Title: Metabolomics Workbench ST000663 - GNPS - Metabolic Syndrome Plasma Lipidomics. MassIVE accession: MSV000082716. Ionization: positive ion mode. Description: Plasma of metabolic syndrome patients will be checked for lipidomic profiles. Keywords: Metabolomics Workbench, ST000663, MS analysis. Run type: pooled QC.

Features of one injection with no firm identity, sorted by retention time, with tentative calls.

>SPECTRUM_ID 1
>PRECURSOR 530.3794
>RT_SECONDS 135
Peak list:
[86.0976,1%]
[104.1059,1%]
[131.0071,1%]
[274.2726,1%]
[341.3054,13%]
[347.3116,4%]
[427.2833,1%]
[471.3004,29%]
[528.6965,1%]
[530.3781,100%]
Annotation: Ranked ion formulas (unconfirmed): C32H52NO5+, score 0.09. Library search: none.

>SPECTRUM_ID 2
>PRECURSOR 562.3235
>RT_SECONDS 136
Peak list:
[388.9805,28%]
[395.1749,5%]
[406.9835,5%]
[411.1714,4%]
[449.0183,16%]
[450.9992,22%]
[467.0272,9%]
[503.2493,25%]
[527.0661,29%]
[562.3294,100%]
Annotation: Ion formula probably C26H54KNO7P+. This scan alone may not settle the call.

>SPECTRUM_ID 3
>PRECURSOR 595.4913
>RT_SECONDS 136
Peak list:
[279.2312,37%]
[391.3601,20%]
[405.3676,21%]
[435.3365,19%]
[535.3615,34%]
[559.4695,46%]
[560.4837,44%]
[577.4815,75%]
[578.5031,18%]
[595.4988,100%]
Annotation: Neutral losses: H2O to 577.4815, 2 H2O to 559.4695. No formula scored well. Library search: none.
